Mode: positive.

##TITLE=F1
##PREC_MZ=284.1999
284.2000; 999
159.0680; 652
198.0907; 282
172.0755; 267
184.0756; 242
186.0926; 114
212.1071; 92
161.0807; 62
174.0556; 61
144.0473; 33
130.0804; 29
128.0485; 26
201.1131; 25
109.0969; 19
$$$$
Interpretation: Candidate ion formulas, none certain: C19H26NO+, score 0.62. The first would be C19H25NO as [M+H]+. Assuming C19H26NO+: fragments: 212.1071 C14H14NO+, 198.0907 C13H12NO+, 184.0756 C12H10NO+, 172.0755 C11H10NO+, 128.0485 C9H6N+. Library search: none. Retention 6.1 min.

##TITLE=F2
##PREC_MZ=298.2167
298.2162; 999 (precursor)
159.0679; 390 (C10H9NO+•)
172.0752; 320 (C11H10NO+)
173.0816; 71
160.0731; 64
186.0909; 34 (C12H12NO+)
198.0916; 20 (C13H12NO+)
158.0600; 18 (C10H8NO+)
184.0755; 16 (C12H10NO+)
185.0824; 15
200.1069; 14
174.0851; 9
145.0507; 8
130.0652; 7
$$$$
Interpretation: [M+H]+ of C20H27NO; a weak lead is CCCCCCCCC=CCc1cc(=O)c2ccccc2[nH]1 or something close to it. Confidence 0.53. Retention 6.5 min.
Ranked candidates for C20H27NO [M+H]+: CCCCCCCCC=CCc1cc(=O)c2ccccc2[nH]1 (53%); 2-[(E)-dec-1-enyl]-1-methylquinolin-4-one, CCCCCCCCC=Cc1cc(=O)c2ccccc2n1C (6%); 2-octyl-1-prop-1-enylquinolin-4-one, CC=Cn1c(CCCCCCCC)cc(=O)c2ccccc21 (4%); other (37%)

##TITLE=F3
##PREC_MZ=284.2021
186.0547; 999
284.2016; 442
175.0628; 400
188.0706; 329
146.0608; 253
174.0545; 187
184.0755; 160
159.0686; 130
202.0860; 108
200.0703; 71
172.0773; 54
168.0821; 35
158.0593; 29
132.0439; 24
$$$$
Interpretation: Likely calcium adduct ion: CaC13H30N3O+. Confidence 0.91. Retention 6.7 min.

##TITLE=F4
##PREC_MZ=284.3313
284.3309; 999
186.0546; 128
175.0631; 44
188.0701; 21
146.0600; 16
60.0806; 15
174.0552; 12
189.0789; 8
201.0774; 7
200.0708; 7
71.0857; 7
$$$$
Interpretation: Best ion formula, uncertain: C19H42N+. Retention 6.7 min.

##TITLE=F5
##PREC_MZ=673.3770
673.3759; 999 (precursor)
381.2610; 296 (C20H38NaO5+)
315.1045; 229 (C12H20NaO8+)
503.2453; 125 (C22H40NaO11+)
527.3177; 114 (C26H48NaO9+)
382.2648; 73
211.1304; 68 (C10H20NaO3+)
333.1163; 36
357.1882; 25 (C16H30NaO7+)
169.0464; 24 (C6H10NaO4+)
399.1997; 5
$$$$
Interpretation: [M+Na]+ of C32H58O13; a weak lead is Rha-Rha-C10-C10, CCCCCCCC(CC(=O)O)OC(=O)CC(CCCCCCC)OC1OC(C)C(O)C(O)C1OC1OC(C)C(O)C(O)C1O or something close to it. Confidence 0.67. Retention 6.7 min.
Ranked candidates for C32H58O13 [M+Na]+: Rha-Rha-C10-C10, CCCCCCCC(CC(=O)O)OC(=O)CC(CCCCCCC)OC1OC(C)C(O)C(O)C1OC1OC(C)C(O)C(O)C1O (67%); CCCCCCCC(CC(=O)O)OC(=O)CC(CCCCCCC)OC1OC(C)C(O)C(OC2OC(C)C(O)C(O)C2O)C1O (6%); CCCCCCCC(CC(=O)O)OC(=O)CC(CCCCCCC)OC1(OC2OC(C)C(O)C(O)C2O)COC(C)C(O)C1O (5%); CCCCCC(C)C(CC(=O)O)OC(=O)CC(OC1OC(C)C(O)C(O)C1OC1OC(C)C(O)C(O)C1O)C(C)CCCCC (4%); other (18%)

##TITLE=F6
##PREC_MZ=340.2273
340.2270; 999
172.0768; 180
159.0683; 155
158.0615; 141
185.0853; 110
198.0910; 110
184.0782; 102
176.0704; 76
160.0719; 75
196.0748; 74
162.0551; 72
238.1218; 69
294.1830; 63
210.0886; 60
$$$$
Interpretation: Best ion formula, uncertain: C22H30NO2+. Retention 7.0 min.

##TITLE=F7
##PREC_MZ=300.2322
300.2323; 999 (precursor)
159.0684; 137 (C10H9NO+•)
172.0753; 73 (C11H10NO+)
298.2172; 40
184.0754; 32
186.0888; 18
173.0812; 18
168.0809; 5
$$$$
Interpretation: Ion C20H30NO+, likely [M+H]+ of C20H29NO; structure open. Likely class: Quinolines and derivatives. This scan alone may not settle the call. Confidence 0.85. Retention 7.0 min.
Ranked candidates for C20H29NO [M+H]+: 2-Undecyl-4(1H)-quinolinone, CCCCCCCCCCCc1cc(=O)c2ccccc2[nH]1 (46%); other (54%)

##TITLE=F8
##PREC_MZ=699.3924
699.3904; 999 (precursor)
407.2753; 352 (C22H40NaO5+)
315.1046; 248 (C12H20NaO8+)
503.2486; 135 (C24H39O11+)
553.3354; 107
211.1327; 51 (C12H19O3+)
135.0030; 41
357.1858; 33
333.1136; 25 (C12H22NaO9+)
169.0439; 17
187.0565; 13
281.0931; 10
238.9566; 10
360.9034; 10
$$$$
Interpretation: Ion C34H60NaO13+, likely [M+Na]+ of C34H60O13; structure open. Likely class: Fatty Acyls. Confidence 0.96. Retention 7.1 min.
Ranked candidates for C34H60O13 [M+Na]+: CCCCCCCC=CC(CC(=O)O)OC(=O)CC(CCCCCCC)OC1OC(C)C(O)C(O)C1OC1OC(C)C(O)C(O)C1O (in silico) (12%); other (88%)

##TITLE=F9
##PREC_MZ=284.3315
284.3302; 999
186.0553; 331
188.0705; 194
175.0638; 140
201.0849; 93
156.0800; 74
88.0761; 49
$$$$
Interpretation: Best ion formula, uncertain: C19H42N+. This scan alone may not settle the call. Retention 7.2 min.

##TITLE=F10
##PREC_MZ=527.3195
527.3169; 999 (precursor)
381.2596; 411 (C20H38NaO5+)
357.1866; 330 (C16H30NaO7+)
211.1296; 282 (C10H20NaO3+)
169.0455; 53
187.0565; 34 (C6H12NaO5+)
383.2667; 17
135.0023; 12
193.1195; 6
127.0419; 6
525.2883; 6
$$$$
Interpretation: [M+Na]+ of C26H48O9; probably Rha-C10-C10, CCCCCCCC(CC(=O)O)OC(=O)CC(CCCCCCC)OC1OC(C)C(O)C(O)C1O or a near isomer. Confidence 0.80. Retention 7.3 min.
Ranked candidates for C26H48O9 [M+Na]+: Rha-C10-C10, CCCCCCCC(CC(=O)O)OC(=O)CC(CCCCCCC)OC1OC(C)C(O)C(O)C1O (80%); other (20%)

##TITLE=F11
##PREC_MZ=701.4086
701.4070; 999 (precursor)
409.2921; 302 (C22H42NaO5+)
315.1046; 234 (C12H20NaO8+)
503.2462; 97
555.3511; 94
211.1304; 52 (C10H20NaO3+)
333.1152; 41 (C12H22NaO9+)
316.1105; 22
357.1903; 22 (C18H29O7+)
531.2787; 17
239.1634; 17 (C14H23O3+)
169.0487; 14 (C8H9O4+)
218.9786; 7
174.9524; 7
$$$$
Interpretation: [M+Na]+ of C34H62O13; a weak lead is CCCCCCCCCC(CC(=O)O)OC(=O)CC(CCCCCCC)OC1OC(C)C(O)C(O)C1OC1OC(C)C(O)C(O)C1O or something close to it. Confidence 0.52. Retention 7.4 min.
Ranked candidates for C34H62O13 [M+Na]+: CCCCCCCCCC(CC(=O)O)OC(=O)CC(CCCCCCC)OC1OC(C)C(O)C(O)C1OC1OC(C)C(O)C(O)C1O (38%); other (62%)

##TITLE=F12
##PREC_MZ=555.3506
555.3507; 999 (precursor)
409.2938; 258 (C24H41O5+)
357.1877; 207 (C16H30NaO7+)
211.1301; 176 (C10H20NaO3+)
239.1621; 98 (C12H24NaO3+)
410.2973; 76
385.2216; 53 (C20H33O7+)
169.0466; 34 (C6H10NaO4+)
200.9522; 20
187.0591; 19 (C8H11O5+)
109.0690; 15
413.2242; 12
553.3730; 10
213.1392; 10
$$$$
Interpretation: [M+Na]+ of C28H52O9; a weak lead is CCCCCCCCCC(CC(=O)O)OC(=O)CC(CCCCCCC)OC1OC(C)C(O)C(O)C1O or something close to it. Confidence 0.52. Retention 8.0 min.
Ranked candidates for C28H52O9 [M+Na]+: CCCCCCCCCC(CC(=O)O)OC(=O)CC(CCCCCCC)OC1OC(C)C(O)C(O)C1O (40%); CCCCCCCCCC(CC(=O)OC(CCCCCCC)CC(=O)O)OC1OC(C)C(O)C(O)C1O (15%); other (45%)

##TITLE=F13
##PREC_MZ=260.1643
260.1626; 999 (precursor)
175.0622; 221 (C10H9NO2+•)
189.0845; 56
147.0654; 38
100.0747; 28 (C5H10NO+)
159.0851; 26
$$$$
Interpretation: [M+H]+ of C16H21NO2; best candidate, uncertain: 2-heptyl-3-hydroxy-4(1H)-Quinolone, CCCCCCCc1nc2ccccc2c(O)c1O. Confidence 0.65. Retention 8.6 min.
Ranked candidates for C16H21NO2 [M+H]+: 2-heptyl-3-hydroxy-4(1H)-Quinolone, CCCCCCCc1nc2ccccc2c(O)c1O (65%); other (35%)

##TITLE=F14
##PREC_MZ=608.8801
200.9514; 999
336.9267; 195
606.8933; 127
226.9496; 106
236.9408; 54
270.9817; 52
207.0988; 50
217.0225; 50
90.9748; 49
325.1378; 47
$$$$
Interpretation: Reads as inorganic or metal-containing ion. Confidence 0.80. Retention 8.8 min.

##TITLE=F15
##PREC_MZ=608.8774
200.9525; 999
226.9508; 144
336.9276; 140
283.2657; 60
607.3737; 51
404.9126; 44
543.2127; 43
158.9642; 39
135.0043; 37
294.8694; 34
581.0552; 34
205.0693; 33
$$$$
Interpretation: Reads as inorganic or metal-containing ion. Confidence 0.80. Retention 9.3 min.

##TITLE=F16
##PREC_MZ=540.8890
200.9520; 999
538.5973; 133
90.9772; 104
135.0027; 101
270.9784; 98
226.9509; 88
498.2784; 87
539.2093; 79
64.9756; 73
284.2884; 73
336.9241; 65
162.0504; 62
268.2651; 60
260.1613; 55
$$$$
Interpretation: Reads as inorganic or metal-containing ion. Confidence 0.80. Retention 9.5 min.

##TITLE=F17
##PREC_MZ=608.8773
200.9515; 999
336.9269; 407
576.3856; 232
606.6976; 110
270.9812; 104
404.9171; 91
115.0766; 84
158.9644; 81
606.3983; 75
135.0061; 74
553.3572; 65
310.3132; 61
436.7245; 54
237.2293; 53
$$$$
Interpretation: Reads as inorganic or metal-containing ion. This scan alone may not settle the call. Confidence 0.78. Retention 9.7 min.

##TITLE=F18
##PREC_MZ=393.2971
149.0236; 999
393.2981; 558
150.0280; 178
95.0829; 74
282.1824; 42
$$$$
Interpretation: Ion C22H42NaO4+, likely [M+Na]+ of C22H42O4; structure open. Retention 9.8 min.

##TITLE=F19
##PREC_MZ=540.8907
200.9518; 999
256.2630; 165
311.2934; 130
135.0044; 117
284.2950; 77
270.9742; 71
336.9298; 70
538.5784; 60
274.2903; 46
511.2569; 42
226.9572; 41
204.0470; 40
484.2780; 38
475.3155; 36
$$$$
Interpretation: Reads as inorganic or metal-containing ion. Confidence 0.80. Retention 10.0 min.

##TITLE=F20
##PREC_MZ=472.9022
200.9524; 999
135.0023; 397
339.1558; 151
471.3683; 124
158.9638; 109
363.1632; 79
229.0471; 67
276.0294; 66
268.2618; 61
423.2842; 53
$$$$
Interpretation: Reads as inorganic or metal-containing ion. Confidence 0.80. Retention 10.0 min.

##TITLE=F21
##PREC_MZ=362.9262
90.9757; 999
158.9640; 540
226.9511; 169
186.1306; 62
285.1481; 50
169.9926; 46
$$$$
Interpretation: Likely salt cluster ion: C5H5O10Na6+. Confidence 0.94. Retention 10.1 min.

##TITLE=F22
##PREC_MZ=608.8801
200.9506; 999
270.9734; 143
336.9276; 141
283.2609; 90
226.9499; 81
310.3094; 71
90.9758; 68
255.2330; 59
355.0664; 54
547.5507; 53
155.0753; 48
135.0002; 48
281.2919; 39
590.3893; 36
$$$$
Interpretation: Reads as inorganic or metal-containing ion. Confidence 0.80. Retention 10.2 min.

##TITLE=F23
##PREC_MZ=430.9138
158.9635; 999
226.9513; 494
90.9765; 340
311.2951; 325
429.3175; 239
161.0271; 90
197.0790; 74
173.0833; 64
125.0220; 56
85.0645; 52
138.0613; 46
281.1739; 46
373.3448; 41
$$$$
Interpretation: Likely salt cluster ion: C6H6O12Na7+. Confidence 0.84. Retention 10.3 min.

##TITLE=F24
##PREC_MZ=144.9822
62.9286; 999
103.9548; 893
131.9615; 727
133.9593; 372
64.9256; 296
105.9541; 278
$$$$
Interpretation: Reads as inorganic or metal-containing ion. Confidence 0.80. Retention 10.5 min.

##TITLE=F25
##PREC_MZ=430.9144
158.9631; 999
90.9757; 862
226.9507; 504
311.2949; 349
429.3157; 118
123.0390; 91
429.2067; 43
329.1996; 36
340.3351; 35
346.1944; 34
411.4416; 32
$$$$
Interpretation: Likely salt cluster ion: C6H6O12Na7+. Confidence 0.84. Retention 10.9 min.

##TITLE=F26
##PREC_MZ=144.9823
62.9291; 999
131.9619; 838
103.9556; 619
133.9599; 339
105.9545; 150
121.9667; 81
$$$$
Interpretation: Reads as inorganic or metal-containing ion. Confidence 0.80. Retention 11.1 min.

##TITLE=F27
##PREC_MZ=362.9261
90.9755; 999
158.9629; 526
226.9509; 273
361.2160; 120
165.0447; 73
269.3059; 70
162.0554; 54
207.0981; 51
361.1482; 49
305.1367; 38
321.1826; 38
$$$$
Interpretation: Reads as inorganic or metal-containing ion. Confidence 0.80. Retention 11.3 min.

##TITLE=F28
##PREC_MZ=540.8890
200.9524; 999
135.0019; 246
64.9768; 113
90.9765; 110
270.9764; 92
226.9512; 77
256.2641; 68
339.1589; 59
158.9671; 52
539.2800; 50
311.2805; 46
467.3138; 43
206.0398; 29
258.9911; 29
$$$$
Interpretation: Reads as inorganic or metal-containing ion. Confidence 0.80. Retention 11.4 min.

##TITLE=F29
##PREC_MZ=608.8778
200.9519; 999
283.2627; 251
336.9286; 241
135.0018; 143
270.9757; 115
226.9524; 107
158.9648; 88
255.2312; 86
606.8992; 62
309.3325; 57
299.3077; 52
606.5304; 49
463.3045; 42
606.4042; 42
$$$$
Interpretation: Reads as inorganic or metal-containing ion. Confidence 0.80. Retention 11.4 min.

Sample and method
Sample origin: Pseudomonas aeruginosa
Mass spectrometer: impact HD
Preparation in this study: Cultures in SCFM2 at 37 C for 48 h, extracted with ethyl acetate/methanol, dried, resuspended in methanol. Kinetex C18 UPLC, water-acetonitrile gradient with formic acid, Bruker Maxis II qTOF, positive ion data-dependent MS/MS.
Medium: dialyzed mucin SCFM2 artificial sputum medium
Strain: PAO1
Material: culture in artificial sputum medium
Time: 48 h
Data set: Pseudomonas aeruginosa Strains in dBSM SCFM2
